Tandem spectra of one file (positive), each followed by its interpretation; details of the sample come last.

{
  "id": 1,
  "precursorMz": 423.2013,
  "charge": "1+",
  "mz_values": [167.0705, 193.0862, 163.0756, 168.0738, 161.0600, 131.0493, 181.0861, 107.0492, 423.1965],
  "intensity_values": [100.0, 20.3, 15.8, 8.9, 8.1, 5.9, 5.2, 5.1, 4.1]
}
Tentatively 5,5'-Dimethoxysecoisolariciresinol, COc1cc(CC(CO)C(CO)Cc2cc(OC)c(O)c(OC)c2)cc(OC)c1O (C22H30O8, [M+H]+). Class: Dibenzylbutane lignans. RT 2.1 min.
Peak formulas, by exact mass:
193.0862: C11H13O3+
181.0861: C10H13O3+
167.0705: C9H11O3+
163.0756: C10H11O2+
161.0600: C10H9O2+
131.0493: C9H7O+
107.0492: C7H7O+
Ranked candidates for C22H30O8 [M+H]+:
5,5'-Dimethoxysecoisolariciresinol, COc1cc(CC(CO)C(CO)Cc2cc(OC)c(O)c(OC)c2)cc(OC)c1O (56%)
COc1cc(CC(O)C(O)CC(O)CCc2cc(OC)c(O)c(OC)c2)ccc1O (4%)
other (40%)

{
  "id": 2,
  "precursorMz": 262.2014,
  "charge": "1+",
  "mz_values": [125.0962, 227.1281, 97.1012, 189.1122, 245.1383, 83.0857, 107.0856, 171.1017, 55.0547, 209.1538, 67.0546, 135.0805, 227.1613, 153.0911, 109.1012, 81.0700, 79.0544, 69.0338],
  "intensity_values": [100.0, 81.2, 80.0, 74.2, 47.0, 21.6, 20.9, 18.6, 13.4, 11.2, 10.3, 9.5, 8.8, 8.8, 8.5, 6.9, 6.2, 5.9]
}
Ion formula probably C13H28NO4+. RT 2.1 min.
Peak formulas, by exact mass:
209.1538: C13H21O2+ loss of 2 H2O + NH3
189.1122: C9H17O4+ loss of C4H11N
109.1012: C8H13+ loss of C5H15NO4
107.0856: C8H11+ loss of C5H17NO4
97.1012: C7H13+ loss of C6H15NO4
83.0857: C6H11+ loss of C7H17NO4
81.0700: C6H9+ loss of C7H19NO4
79.0544: C6H7+ loss of C7H21NO4
69.0338: C4H5O+ loss of C9H23NO3
67.0546: C5H7+ loss of C8H21NO4
55.0547: C4H7+

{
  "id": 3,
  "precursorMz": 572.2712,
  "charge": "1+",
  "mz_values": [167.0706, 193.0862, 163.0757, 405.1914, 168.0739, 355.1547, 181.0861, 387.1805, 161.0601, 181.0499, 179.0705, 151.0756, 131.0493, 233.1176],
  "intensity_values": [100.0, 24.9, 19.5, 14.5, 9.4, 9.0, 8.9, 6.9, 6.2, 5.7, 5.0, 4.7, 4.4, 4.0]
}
[M+NH4]+ of C27H38O12; a weak lead is Ssioriside, COc1cc(CC(CO)C(COC2OCC(O)C(O)C2O)Cc2cc(OC)c(O)c(OC)c2)cc(OC)c1O or something close to it. RT 2.2 min.
Peak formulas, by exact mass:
405.1914: C22H29O7+ loss of C5H13NO5
233.1176: C14H17O3+
193.0862: C11H13O3+
181.0861: C10H13O3+
181.0499: C9H9O4+
179.0705: C10H11O3+
167.0706: C9H11O3+
163.0757: C10H11O2+
161.0601: C10H9O2+
151.0756: C9H11O2+
131.0493: C9H7O+
Ranked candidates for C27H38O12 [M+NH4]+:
Ssioriside, COc1cc(CC(CO)C(COC2OCC(O)C(O)C2O)Cc2cc(OC)c(O)c(OC)c2)cc(OC)c1O (69%)
other (31%)

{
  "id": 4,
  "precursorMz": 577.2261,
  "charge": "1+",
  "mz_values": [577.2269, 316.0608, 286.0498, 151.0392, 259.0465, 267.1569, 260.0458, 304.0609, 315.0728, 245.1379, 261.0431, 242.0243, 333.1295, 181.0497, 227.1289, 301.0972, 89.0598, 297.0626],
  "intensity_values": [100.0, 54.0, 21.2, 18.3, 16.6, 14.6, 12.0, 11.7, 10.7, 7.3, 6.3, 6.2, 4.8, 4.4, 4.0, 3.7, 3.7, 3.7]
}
Ion formula probably C27H38NaO12+. RT 2.2 min.
Peak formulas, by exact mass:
577.2269: C27H38NaO12+ (precursor)
333.1295: C16H22NaO6+
315.0728: C13H15O9+
297.0626: C13H13O8+
286.0498: C15H10O6+•
267.1569: C13H24NaO4+
259.0465: C10H11O8+
227.1289: C12H19O4+
181.0497: C9H9O4+
151.0392: C8H7O3+
89.0598: C4H9O2+

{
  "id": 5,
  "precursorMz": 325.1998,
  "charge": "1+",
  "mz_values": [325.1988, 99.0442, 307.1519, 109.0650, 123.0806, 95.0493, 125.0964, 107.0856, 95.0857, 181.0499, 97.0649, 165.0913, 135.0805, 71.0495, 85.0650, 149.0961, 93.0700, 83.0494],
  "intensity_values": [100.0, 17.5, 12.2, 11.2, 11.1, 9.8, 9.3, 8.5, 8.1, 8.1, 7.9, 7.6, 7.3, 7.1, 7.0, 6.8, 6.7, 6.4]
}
C18H29O5+; most likely C18H28O5 as [M+H]+. No structure assigned. This scan alone may not settle the call. RT 2.2 min.
Peak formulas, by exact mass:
325.1988: C18H29O5+ (precursor)
181.0499: C9H9O4+ loss of C9H20O
165.0913: C10H13O2+ loss of C8H16O3
149.0961: C10H13O+ loss of C8H16O4
109.0650: C7H9O+
107.0856: C8H11+
99.0442: C5H7O2+
97.0649: C6H9O+
95.0857: C7H11+
95.0493: C6H7O+
93.0700: C7H9+
85.0650: C5H9O+
83.0494: C5H7O+
71.0495: C4H7O+

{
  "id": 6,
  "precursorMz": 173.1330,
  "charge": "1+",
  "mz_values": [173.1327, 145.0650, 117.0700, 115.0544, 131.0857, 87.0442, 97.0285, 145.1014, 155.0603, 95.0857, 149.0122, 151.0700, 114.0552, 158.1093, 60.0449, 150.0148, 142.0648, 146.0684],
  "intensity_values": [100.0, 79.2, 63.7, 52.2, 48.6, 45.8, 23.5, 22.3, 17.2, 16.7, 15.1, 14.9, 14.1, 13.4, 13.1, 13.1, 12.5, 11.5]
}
Ion formula C13H17+; adduct and structure open. RT 2.2 min.

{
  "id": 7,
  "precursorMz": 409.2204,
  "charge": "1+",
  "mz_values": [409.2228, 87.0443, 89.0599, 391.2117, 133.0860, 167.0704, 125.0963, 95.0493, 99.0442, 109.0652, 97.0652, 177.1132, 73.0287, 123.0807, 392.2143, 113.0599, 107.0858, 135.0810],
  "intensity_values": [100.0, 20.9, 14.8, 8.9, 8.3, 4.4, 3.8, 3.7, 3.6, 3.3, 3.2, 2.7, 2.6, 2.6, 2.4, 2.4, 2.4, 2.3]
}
C20H34NaO7+; most likely C20H34O7 as [M+Na]+. No structure assigned. RT 2.2 min.
Peak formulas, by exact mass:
409.2228: C20H34NaO7+ (precursor)
391.2117: C20H32NaO6+ loss of H2O
177.1132: C8H17O4+
167.0704: C9H11O3+
133.0860: C6H13O3+
113.0599: C6H9O2+
109.0652: C7H9O+
107.0858: C8H11+
99.0442: C5H7O2+
97.0652: C6H9O+
95.0493: C6H7O+
89.0599: C4H9O2+
87.0443: C4H7O2+
73.0287: C3H5O2+

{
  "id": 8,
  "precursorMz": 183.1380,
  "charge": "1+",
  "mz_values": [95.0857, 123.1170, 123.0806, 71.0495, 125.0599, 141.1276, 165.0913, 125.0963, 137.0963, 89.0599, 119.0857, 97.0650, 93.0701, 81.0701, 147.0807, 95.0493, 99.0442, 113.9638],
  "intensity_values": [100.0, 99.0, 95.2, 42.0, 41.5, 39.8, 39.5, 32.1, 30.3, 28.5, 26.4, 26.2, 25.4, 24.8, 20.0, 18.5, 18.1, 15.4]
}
C11H19O2+; most likely C11H18O2 as [M+H]+. No structure assigned. RT 2.2 min.
Peak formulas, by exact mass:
141.1276: C9H17O+ loss of C2H2O
137.0963: C9H13O+ loss of C2H6O
125.0599: C7H9O2+ loss of C4H10
123.1170: C9H15+ loss of C2H4O2
119.0857: C9H11+ loss of C2H8O2
99.0442: C5H7O2+ loss of C6H12
97.0650: C6H9O+ loss of C5H10O
95.0857: C7H11+ loss of C4H8O2
95.0493: C6H7O+ loss of C5H12O
93.0701: C7H9+ loss of C4H10O2
81.0701: C6H9+ loss of C5H10O2
71.0495: C4H7O+ loss of C7H12O
Ranked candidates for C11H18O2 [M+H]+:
6-(3-hexenyl)tetrahydro-2H-pyran-2-one, CCC=CCCC1CCCC(=O)O1 (11%)
other (89%)

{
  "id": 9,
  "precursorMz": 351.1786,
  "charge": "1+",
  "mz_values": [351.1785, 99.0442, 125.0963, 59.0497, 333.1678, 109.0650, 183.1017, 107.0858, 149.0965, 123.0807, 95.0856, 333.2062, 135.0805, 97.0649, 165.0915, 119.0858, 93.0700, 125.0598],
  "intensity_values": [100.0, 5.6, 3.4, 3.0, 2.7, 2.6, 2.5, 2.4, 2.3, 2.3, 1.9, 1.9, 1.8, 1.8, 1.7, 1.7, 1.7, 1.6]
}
C17H28NaO6+; most likely C17H28O6 as [M+Na]+. No structure assigned. This scan alone may not settle the call. RT 2.2 min.
Peak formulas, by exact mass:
351.1785: C17H28NaO6+ (precursor)
333.1678: C17H26NaO5+ loss of H2O
183.1017: C10H15O3+ loss of C7H13NaO3
165.0915: C10H13O2+ loss of C7H15NaO4
149.0965: C10H13O+
125.0598: C7H9O2+
119.0858: C9H11+
109.0650: C7H9O+
107.0858: C8H11+
99.0442: C5H7O2+
97.0649: C6H9O+
95.0856: C7H11+
93.0700: C7H9+
59.0497: C3H7O+

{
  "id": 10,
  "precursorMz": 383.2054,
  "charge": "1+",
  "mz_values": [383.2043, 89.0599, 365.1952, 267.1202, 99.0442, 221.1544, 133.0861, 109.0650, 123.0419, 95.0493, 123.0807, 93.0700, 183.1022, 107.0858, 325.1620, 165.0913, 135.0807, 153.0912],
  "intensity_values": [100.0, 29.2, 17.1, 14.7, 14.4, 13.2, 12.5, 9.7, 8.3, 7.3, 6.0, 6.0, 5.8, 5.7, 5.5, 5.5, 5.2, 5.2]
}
C18H32NaO7+; most likely C18H32O7 as [M+Na]+. No structure assigned. This scan alone may not settle the call. RT 2.2 min.
Peak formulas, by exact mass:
383.2043: C18H32NaO7+ (precursor)
365.1952: C18H30NaO6+ loss of H2O
325.1620: C15H26NaO6+ loss of C3H6O
267.1202: C12H20NaO5+ loss of C6H12O2
221.1544: C14H21O2+ loss of C4H11NaO5
183.1022: C10H15O3+
165.0913: C10H13O2+
153.0912: C9H13O2+
133.0861: C6H13O3+
123.0419: C5H8NaO2+
109.0650: C7H9O+
107.0858: C8H11+
99.0442: C5H7O2+
95.0493: C6H7O+
93.0700: C7H9+
89.0599: C4H9O2+

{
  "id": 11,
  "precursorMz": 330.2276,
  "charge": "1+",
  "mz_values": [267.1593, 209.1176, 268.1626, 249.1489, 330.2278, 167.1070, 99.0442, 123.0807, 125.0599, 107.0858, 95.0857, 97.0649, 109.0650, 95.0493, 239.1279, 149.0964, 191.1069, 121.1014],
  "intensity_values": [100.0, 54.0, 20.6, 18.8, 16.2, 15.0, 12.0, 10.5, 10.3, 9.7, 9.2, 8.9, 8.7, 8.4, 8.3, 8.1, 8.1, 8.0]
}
C17H32NO5+; most likely C17H28O5 as [M+NH4]+. No structure assigned. RT 2.2 min.
Peak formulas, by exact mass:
330.2278: C17H32NO5+ (precursor)
267.1593: C15H23O4+ loss of C2H9NO
249.1489: C15H21O3+ loss of C2H11NO2
167.1070: C10H15O2+ loss of C7H17NO3
149.0964: C10H13O+ loss of C7H19NO4
125.0599: C7H9O2+
109.0650: C7H9O+
107.0858: C8H11+
99.0442: C5H7O2+
97.0649: C6H9O+
95.0857: C7H11+
95.0493: C6H7O+
Ranked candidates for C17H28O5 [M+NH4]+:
Arteether, CCOC1OC2OC3(C)CCC4C(C)CCC(C1C)C24OO3 (23%)
other (77%)

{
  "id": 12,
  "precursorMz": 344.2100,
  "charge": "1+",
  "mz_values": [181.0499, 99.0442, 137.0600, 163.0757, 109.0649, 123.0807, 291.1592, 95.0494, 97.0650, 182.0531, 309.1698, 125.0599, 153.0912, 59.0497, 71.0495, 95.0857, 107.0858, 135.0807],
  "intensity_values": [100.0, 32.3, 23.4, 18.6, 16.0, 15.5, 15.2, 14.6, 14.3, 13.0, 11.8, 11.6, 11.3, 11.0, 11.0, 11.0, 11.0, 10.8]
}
Fragments with one fitting formula: 107.0858 C8H11+, 95.0857 C7H11+, 59.0497 C3H7O+. RT 2.2 min.

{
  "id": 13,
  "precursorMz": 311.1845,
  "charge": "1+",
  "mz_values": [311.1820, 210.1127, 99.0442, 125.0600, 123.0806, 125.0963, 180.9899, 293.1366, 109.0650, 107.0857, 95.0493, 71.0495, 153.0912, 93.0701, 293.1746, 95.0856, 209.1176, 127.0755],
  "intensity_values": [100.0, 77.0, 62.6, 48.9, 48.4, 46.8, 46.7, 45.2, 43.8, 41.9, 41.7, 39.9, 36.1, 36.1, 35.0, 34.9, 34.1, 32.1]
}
Mass differences fit H2O to 293.1746. Fragments with one fitting formula: 107.0857 C8H11+, 95.0856 C7H11+, 93.0701 C7H9+. RT 2.2 min.

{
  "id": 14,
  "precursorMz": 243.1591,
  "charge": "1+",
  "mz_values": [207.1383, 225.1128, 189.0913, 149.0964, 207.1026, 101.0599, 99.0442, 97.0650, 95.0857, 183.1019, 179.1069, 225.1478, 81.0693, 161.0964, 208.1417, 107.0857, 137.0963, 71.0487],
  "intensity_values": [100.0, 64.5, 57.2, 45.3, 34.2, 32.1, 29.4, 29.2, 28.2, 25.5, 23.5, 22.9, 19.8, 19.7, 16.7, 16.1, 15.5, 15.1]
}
C13H23O4+; most likely C13H22O4 as [M+H]+. No structure assigned. RT 2.2 min.
Peak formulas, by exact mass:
225.1478: C13H21O3+ loss of H2O
207.1383: C13H19O2+ loss of 2 H2O
183.1019: C10H15O3+ loss of C3H8O
179.1069: C11H15O2+ loss of C2H8O2
161.0964: C11H13O+ loss of C2H10O3
149.0964: C10H13O+ loss of C3H10O3
137.0963: C9H13O+ loss of C4H10O3
107.0857: C8H11+ loss of C5H12O4
101.0599: C5H9O2+ loss of C8H14O2
99.0442: C5H7O2+ loss of C8H16O2
97.0650: C6H9O+ loss of C7H14O3
95.0857: C7H11+ loss of C6H12O4
81.0693: C6H9+ loss of C7H14O4
71.0487: C4H7O+ loss of C9H16O3

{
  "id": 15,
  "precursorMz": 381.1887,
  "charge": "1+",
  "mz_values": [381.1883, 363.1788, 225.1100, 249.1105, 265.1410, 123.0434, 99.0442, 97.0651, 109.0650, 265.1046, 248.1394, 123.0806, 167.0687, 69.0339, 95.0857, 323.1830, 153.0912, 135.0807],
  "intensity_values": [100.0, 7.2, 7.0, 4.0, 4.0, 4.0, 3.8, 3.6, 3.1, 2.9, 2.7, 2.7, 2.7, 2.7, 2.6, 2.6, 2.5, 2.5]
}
C18H30NaO7+; most likely C18H30O7 as [M+Na]+. No structure assigned. This scan alone may not settle the call. RT 2.2 min.
Peak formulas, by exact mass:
381.1883: C18H30NaO7+ (precursor)
363.1788: C18H28NaO6+ loss of H2O
323.1830: C16H28NaO5+ loss of C2H2O2
265.1410: C13H22NaO4+ loss of C5H8O3
265.1046: C12H18NaO5+ loss of C6H12O2
249.1105: C12H18NaO4+ loss of C6H12O3
225.1100: C10H18NaO4+ loss of C8H12O3
167.0687: C7H12NaO3+
153.0912: C9H13O2+
123.0434: C7H7O2+
109.0650: C7H9O+
99.0442: C5H7O2+
97.0651: C6H9O+
95.0857: C7H11+
69.0339: C4H5O+

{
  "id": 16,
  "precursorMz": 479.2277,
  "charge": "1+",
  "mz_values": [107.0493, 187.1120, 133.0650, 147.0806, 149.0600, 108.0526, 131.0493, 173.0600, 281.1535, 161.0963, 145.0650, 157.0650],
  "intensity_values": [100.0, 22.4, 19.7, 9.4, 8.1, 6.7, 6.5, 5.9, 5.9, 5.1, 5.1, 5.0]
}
[M+H]+ of C25H34O9; a weak lead is OCC1OC(OC(CCc2ccc(O)cc2)CC(O)CCc2ccc(O)cc2)C(O)C(O)C1O or something close to it. RT 2.2 min.
Peak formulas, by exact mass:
281.1535: C19H21O2+ loss of C6H14O7
187.1120: C13H15O+
173.0600: C11H9O2+
161.0963: C11H13O+
157.0650: C11H9O+
149.0600: C9H9O2+
147.0806: C10H11O+
145.0650: C10H9O+
133.0650: C9H9O+
131.0493: C9H7O+
107.0493: C7H7O+
Ranked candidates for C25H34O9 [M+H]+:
OCC1OC(OC(CCc2ccc(O)cc2)CC(O)CCc2ccc(O)cc2)C(O)C(O)C1O (60%)
OCC1OC(OC(CCCCc2ccc(O)c(O)c2)CCc2ccc(O)cc2)C(O)C(O)C1O (5%)
other (35%)

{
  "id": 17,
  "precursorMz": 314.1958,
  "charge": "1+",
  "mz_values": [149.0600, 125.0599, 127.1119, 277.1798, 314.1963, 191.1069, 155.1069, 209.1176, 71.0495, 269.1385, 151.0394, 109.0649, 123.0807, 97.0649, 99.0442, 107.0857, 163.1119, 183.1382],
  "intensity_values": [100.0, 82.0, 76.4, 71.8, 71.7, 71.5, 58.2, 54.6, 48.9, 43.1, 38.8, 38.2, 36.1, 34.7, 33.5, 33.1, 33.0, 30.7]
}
C16H28NO5+; most likely C16H24O5 as [M+NH4]+. No structure assigned. RT 2.3 min.
Peak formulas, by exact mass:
314.1963: C16H28NO5+ (precursor)
269.1385: C14H21O5+ loss of C2H7N
209.1176: C12H17O3+ loss of C4H11NO2
183.1382: C11H19O2+ loss of C5H9NO3
163.1119: C11H15O+ loss of C5H13NO4
155.1069: C9H15O2+ loss of C7H13NO3
151.0394: C8H7O3+ loss of C8H21NO2
149.0600: C9H9O2+ loss of C7H19NO3
127.1119: C8H15O+ loss of C8H13NO4
125.0599: C7H9O2+ loss of C9H19NO3
109.0649: C7H9O+
107.0857: C8H11+
99.0442: C5H7O2+
97.0649: C6H9O+
71.0495: C4H7O+

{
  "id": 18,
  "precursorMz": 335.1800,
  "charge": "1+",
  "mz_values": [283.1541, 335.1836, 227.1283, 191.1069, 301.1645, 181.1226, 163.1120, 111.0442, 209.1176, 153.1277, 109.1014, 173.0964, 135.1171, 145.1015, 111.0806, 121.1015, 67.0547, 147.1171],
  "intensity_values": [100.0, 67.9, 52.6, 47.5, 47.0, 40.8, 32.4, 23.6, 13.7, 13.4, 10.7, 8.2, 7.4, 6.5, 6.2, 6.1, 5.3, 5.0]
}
Fragments with one fitting formula: 145.1015 C11H13+, 135.1171 C10H15+, 109.1014 C8H13+, 67.0547 C5H7+. RT 2.3 min.

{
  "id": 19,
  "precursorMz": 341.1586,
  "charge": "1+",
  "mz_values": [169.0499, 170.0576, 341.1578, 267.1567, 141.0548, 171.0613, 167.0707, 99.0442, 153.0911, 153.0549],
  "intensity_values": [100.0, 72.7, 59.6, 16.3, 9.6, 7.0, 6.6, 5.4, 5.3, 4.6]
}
Ion formula probably C15H26NaO7+. Another ion of the same compound would help confirm this. RT 2.3 min.
Peak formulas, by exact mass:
341.1578: C15H26NaO7+ (precursor)
267.1567: C13H24NaO4+ loss of C2H2O3
170.0576: C8H10O4+•
169.0499: C8H9O4+ loss of C7H17NaO3
167.0707: C9H11O3+ loss of C6H15NaO4
153.0911: C9H13O2+ loss of C6H13NaO5
153.0549: C8H9O3+ loss of C7H17NaO4
141.0548: C7H9O3+
99.0442: C5H7O2+

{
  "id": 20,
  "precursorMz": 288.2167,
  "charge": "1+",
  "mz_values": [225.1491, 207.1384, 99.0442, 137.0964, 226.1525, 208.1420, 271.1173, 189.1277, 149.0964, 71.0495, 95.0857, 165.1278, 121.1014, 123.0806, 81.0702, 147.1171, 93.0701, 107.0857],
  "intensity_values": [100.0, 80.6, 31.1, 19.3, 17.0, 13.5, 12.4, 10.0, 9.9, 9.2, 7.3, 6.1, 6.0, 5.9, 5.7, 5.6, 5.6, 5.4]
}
C15H30NO4+; most likely C15H26O4 as [M+NH4]+. No structure assigned. RT 2.3 min.
Peak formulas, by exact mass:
225.1491: C13H21O3+ loss of C2H9NO
207.1384: C13H19O2+ loss of C2H11NO2
189.1277: C13H17O+ loss of C2H13NO3
149.0964: C10H13O+ loss of C5H17NO3
147.1171: C11H15+ loss of C4H15NO4
137.0964: C9H13O+ loss of C6H17NO3
107.0857: C8H11+ loss of C7H19NO4
99.0442: C5H7O2+ loss of C10H23NO2
95.0857: C7H11+ loss of C8H19NO4
93.0701: C7H9+ loss of C8H21NO4
81.0702: C6H9+
71.0495: C4H7O+

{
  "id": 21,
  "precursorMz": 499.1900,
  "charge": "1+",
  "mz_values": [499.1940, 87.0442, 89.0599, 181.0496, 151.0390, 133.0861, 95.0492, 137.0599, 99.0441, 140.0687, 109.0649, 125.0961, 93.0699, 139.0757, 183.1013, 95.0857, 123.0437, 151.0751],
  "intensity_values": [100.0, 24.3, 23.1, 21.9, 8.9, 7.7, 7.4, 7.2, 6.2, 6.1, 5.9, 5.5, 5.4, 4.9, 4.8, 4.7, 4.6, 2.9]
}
Fragments with one fitting formula: 95.0857 C7H11+, 93.0699 C7H9+, 89.0599 C4H9O2+, 87.0442 C4H7O2+. RT 2.3 min.

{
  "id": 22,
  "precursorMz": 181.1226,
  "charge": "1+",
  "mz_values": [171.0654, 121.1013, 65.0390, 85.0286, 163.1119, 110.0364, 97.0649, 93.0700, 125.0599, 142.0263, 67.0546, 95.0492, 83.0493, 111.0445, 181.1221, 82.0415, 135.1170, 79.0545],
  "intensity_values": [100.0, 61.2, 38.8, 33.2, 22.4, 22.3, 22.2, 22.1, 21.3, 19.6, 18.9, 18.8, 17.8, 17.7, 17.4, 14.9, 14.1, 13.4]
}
Ion formula C11H17O2+; adduct and structure open. RT 2.3 min.
Peak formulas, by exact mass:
181.1221: C11H17O2+ (precursor)
163.1119: C11H15O+ loss of H2O
135.1170: C10H15+ loss of CH2O2
125.0599: C7H9O2+ loss of C4H8
111.0445: C6H7O2+ loss of C5H10
110.0364: C6H6O2+•
97.0649: C6H9O+ loss of C5H8O
95.0492: C6H7O+ loss of C5H10O
93.0700: C7H9+ loss of C4H8O2
85.0286: C4H5O2+ loss of C7H12
83.0493: C5H7O+ loss of C6H10O
79.0545: C6H7+ loss of C5H10O2
67.0546: C5H7+ loss of C6H10O2
65.0390: C5H5+ loss of C6H12O2

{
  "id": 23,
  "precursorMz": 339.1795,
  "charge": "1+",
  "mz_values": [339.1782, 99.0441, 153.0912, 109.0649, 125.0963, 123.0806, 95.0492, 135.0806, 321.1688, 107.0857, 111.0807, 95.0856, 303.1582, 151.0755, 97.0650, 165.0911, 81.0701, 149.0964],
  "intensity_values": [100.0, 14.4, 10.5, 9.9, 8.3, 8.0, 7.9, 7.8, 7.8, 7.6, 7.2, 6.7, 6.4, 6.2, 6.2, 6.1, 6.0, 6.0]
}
Ion formula C18H27O6+; adduct and structure open. This scan alone may not settle the call. RT 2.3 min.
Peak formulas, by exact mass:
339.1782: C18H27O6+ (precursor)
321.1688: C18H25O5+ loss of H2O
303.1582: C18H23O4+ loss of 2 H2O
165.0911: C10H13O2+ loss of C8H14O4
153.0912: C9H13O2+ loss of C9H14O4
151.0755: C9H11O2+ loss of C9H16O4
149.0964: C10H13O+ loss of C8H14O5
111.0807: C7H11O+
109.0649: C7H9O+
107.0857: C8H11+
99.0441: C5H7O2+
97.0650: C6H9O+
95.0856: C7H11+
95.0492: C6H7O+
81.0701: C6H9+

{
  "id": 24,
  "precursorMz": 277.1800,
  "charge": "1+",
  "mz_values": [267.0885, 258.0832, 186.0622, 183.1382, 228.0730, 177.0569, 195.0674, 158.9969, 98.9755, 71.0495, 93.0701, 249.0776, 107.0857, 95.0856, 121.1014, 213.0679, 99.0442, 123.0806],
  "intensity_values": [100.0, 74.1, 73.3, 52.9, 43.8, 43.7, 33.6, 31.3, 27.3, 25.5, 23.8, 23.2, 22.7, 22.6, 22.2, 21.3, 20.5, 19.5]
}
Ion formula probably C17H25O3+. Much of the strong signal is not assigned to this ion. RT 2.3 min.

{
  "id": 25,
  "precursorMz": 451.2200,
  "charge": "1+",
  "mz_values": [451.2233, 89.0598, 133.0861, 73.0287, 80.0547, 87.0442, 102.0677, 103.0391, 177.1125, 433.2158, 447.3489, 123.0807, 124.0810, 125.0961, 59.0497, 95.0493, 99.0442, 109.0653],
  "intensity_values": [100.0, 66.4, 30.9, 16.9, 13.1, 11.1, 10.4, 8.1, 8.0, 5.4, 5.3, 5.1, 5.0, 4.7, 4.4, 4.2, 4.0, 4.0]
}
Candidate ion formulas, none certain: C20H35O11+ (score 0.10, explains 82%). Fragments with one fitting formula: 103.0391 C4H7O3+, 89.0598 C4H9O2+, 87.0442 C4H7O2+, 73.0287 C3H5O2+, 59.0497 C3H7O+. RT 2.3 min.

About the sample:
Source: Homo sapiens
Acquired on: Q Exactive
Study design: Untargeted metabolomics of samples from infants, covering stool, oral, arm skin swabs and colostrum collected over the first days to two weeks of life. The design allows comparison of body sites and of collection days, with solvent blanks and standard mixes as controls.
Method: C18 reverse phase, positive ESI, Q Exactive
Material: arm skin swab
Time: day 3
Extract: ethanol-water (9:1)
Keywords: SEED, untargeted metabolomics, fecal
